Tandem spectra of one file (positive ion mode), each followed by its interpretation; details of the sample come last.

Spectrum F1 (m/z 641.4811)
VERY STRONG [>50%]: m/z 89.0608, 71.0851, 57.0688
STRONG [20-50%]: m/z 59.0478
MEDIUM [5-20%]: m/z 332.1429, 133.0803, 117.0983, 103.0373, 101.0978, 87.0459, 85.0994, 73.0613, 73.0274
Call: Best ion formula, uncertain: C33H69O11+. Class: Organooxygen compounds. Estimated probability 0.75. RT = 1663 s.
Peak assignments: 103.0373 C4H7O3+ | 101.0978 C6H13O+ | 89.0608 C4H9O2+ | 85.0994 C6H13+ | 73.0274 C3H5O2+ | 71.0851 C5H11+ | 59.0478 C3H7O+ | 57.0688 C4H9+

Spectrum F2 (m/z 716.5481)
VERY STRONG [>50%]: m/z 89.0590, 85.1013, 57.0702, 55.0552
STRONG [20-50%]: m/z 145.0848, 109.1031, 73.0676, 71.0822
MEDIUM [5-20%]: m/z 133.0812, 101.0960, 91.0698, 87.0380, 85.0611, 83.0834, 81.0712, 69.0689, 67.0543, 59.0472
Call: C36H78NO12+; most likely C36H74O12 as [M+NH4]+. No structure assigned. This scan alone may not settle the call. Estimated probability 0.71. RT = 1677 s.
Possible structures for C36H74O12 [M+NH4]+ (probability): 10% CCCCCCCCOCC(C)OCC(C)OCC(C)OCC(C)OCC(C)OCC(C)OCCOCCOCCOCCOCCO (in silico) | 90% not listed
Peak assignments: 145.0848 C7H13O3+ | 101.0960 C6H13O+ | 89.0590 C4H9O2+ | 85.1013 C6H13+ | 81.0712 C6H9+ | 69.0689 C5H9+ | 67.0543 C5H7+ | 59.0472 C3H7O+ | 57.0702 C4H9+ | 55.0552 C4H7+

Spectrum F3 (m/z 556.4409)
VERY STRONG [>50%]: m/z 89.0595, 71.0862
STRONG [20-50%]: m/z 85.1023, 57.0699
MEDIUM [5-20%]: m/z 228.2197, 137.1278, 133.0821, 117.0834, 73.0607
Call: [M+NH4]+ of C28H58O9; probably Octaethylene glycol monododecyl ether, CCCCCCCCCCCCOCCOCCOCCOCCOCCOCCOCCOCCO or a near isomer. Class: Organooxygen compounds. Estimated probability 0.73. RT = 1667 s.
Possible structures for C28H58O9 [M+NH4]+ (probability): 73% Octaethylene glycol monododecyl ether, CCCCCCCCCCCCOCCOCCOCCOCCOCCOCCOCCOCCO | 27% not listed
Peak assignments: 89.0595 C4H9O2+ | 85.1023 C6H13+ | 71.0862 C5H11+ | 57.0699 C4H9+

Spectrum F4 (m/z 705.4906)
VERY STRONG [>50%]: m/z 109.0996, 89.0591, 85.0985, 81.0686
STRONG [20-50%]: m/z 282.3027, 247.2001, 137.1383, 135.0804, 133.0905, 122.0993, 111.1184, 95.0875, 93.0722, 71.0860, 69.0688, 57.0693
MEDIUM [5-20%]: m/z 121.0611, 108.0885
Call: Fragments with one fitting formula: 111.1184 C8H15+, 89.0591 C4H9O2+, 71.0860 C5H11+, 69.0688 C5H9+, 57.0693 C4H9+. Possible markers: 89.0591 (polyethylene glycol unit). RT = 1640 s

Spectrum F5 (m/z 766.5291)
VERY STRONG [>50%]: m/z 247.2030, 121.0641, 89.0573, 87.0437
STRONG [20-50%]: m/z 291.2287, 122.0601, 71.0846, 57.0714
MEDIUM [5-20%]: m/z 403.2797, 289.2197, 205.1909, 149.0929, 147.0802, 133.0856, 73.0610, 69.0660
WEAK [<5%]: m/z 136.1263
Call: Ion formula C39H76NO13+; adduct and structure open. Class: Phenol ethers. Estimated probability 0.99. RT = 1635 s.
Peak assignments: 403.2797 C25H39O4+ | 291.2287 C19H31O2+ | 247.2030 C17H27O+ | 147.0802 C10H11O+ | 133.0856 C6H13O3+ | 121.0641 C8H9O+ | 87.0437 C4H7O2+ | 71.0846 C5H11+ | 57.0714 C4H9+

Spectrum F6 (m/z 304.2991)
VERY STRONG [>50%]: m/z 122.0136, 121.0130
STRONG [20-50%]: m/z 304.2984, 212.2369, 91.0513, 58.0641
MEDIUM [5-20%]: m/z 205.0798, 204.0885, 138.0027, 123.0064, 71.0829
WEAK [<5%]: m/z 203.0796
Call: Best ion formula, uncertain: C21H38N+. Some main peaks are unassigned, so the spectrum may be mixed. RT = 1633 s

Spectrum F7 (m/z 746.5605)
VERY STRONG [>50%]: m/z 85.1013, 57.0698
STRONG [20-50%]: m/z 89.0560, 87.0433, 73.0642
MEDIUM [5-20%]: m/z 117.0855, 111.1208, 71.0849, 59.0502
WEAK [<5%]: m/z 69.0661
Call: Best ion formula, uncertain: C37H80NO13+. Estimated probability 0.70. RT = 1654 s.
Possible structures for C37H76O13 [M+NH4]+ (probability): 14% CCCCCCCCCCCCCOCCOCCOCCOCCOCCOCCOCCOCCOCCOCCOCCOCCO | 3% CCCCCCCCCCCCOCCOCCOCCOCCOCCOCCOCCOCCOCCOCCOCCOCCOC | 3% CCCCCCCCCCCOCCOCCOCCOCCOCCOCCOCCOCCOCCOCCOCCOCCOCC (in silico) | 80% not listed
Peak assignments: 87.0433 C4H7O2+ | 85.1013 C6H13+ | 73.0642 C4H9O+ | 71.0849 C5H11+ | 59.0502 C3H7O+ | 57.0698 C4H9+

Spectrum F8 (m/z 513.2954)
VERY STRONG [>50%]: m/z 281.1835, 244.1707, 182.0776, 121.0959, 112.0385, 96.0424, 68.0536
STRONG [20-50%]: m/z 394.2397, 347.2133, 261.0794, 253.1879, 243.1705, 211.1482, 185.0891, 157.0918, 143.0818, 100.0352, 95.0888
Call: Unassigned. RT = 1629 s

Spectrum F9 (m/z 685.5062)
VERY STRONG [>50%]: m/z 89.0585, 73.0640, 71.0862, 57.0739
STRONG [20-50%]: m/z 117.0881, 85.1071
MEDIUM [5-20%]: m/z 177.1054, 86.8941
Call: Fragments with one fitting formula: 89.0585 C4H9O2+, 71.0862 C5H11+. Possible markers: 89.0585 (polyethylene glycol unit). RT = 1660 s

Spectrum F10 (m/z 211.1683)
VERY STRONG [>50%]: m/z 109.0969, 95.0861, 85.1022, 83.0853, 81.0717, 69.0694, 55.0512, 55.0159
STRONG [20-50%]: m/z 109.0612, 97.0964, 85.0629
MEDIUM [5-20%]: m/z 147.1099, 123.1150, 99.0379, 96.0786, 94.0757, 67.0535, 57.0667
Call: Best ion formula, uncertain: C13H23O2+. Estimated probability 0.71. RT = 1621 s.
Possible structures for C13H22O2 [M+H]+ (probability): 29% 1,5-Dimethyl-1-vinylhex-4-enyl propionate, C=CC(C)(CCC=C(C)C)OC(=O)CC | 3% (2-methyl-5-propan-2-ylcyclohex-2-en-1-yl)methyl acetate, CC(=O)OCC1CC(C(C)C)CC=C1C | 68% not listed
Peak assignments: 123.1150 C9H15+ | 95.0861 C7H11+ | 85.1022 C6H13+ | 85.0629 C5H9O+ | 83.0853 C6H11+ | 69.0694 C5H9+ | 67.0535 C5H7+ | 55.0159 C3H3O+

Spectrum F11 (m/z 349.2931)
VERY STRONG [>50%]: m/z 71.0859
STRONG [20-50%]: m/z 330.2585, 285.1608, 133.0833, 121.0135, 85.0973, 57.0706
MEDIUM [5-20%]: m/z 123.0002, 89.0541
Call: Fragments with one fitting formula: 71.0859 C5H11+, 57.0706 C4H9+. RT = 1632 s

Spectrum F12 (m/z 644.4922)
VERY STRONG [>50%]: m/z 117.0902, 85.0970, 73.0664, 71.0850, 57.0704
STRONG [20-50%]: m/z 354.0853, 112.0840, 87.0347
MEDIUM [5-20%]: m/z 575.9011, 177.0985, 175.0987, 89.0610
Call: C32H70NO11+; most likely C32H66O11 as [M+NH4]+. No structure assigned. Class: Organooxygen compounds. This scan alone may not settle the call. Estimated probability 0.84. RT = 1638 s.
Possible structures for C32H66O11 [M+NH4]+ (probability): 40% CCCCCCCCCCCCOCCOCCOCCOCCOCCOCCOCCOCCOCCOCCO | 6% CCCCCCCCCCOCCOCCOCCOCCOCCOCCOCCOCCOCCOCCOCC | 4% CCCCCCCCOCCOCCOCCOCCOCCOCCOCCOCCOCCOCCOCCCC | 50% not listed
Peak assignments: 117.0902 C6H13O2+ | 89.0610 C4H9O2+ | 73.0664 C4H9O+ | 71.0850 C5H11+ | 57.0704 C4H9+

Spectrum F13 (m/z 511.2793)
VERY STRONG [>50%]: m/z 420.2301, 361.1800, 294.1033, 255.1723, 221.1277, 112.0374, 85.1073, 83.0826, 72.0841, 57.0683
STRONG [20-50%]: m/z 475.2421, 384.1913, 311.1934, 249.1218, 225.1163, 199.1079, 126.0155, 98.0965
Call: Fragments with one fitting formula: 98.0965 C6H12N+, 57.0683 C4H9+. RT = 1676 s

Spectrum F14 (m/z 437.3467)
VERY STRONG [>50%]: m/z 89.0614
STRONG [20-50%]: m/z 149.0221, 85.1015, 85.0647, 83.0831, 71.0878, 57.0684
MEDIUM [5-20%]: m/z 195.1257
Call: [M+H]+ of C23H48O7; a weak lead is CCCCCCCCCCCOCCOCCOCCOCCOCCOCCO or something close to it. Estimated probability 0.60. RT = 1626 s.
Possible structures for C23H48O7 [M+H]+ (probability): 60% CCCCCCCCCCCOCCOCCOCCOCCOCCOCCO | 40% not listed
Peak assignments: 89.0614 C4H9O2+ | 85.1015 C6H13+ | 85.0647 C5H9O+ | 57.0684 C4H9+

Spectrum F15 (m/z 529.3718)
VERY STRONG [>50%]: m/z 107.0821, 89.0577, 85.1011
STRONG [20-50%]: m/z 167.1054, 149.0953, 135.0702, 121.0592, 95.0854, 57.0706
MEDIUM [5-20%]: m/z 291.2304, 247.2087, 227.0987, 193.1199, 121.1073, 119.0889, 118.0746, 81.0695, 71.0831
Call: Best ion formula, uncertain: C29H53O8+. This ion alone may not settle the call. Estimated probability 0.78. RT = 1650 s.
Peak assignments: 291.2304 C19H31O2+ | 193.1199 C12H17O2+ | 167.1054 C10H15O2+ | 149.0953 C10H13O+ | 95.0854 C7H11+ | 85.1011 C6H13+ | 81.0695 C6H9+ | 57.0706 C4H9+

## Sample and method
Species: Streptomyces sp.
Instrument: 6530A Q-TOF LC/MS
Preparation in this study: Bacterial extracts at 300 ng/uL, 2 uL injection, reverse phase C18 LC, positive electrospray ionization on an Agilent 6530A Q-TOF.
Sample: latitude and longitude as deposited: 26.59 N, 102.03 W
Title: Mexican Actinobacterial Isolates
Repository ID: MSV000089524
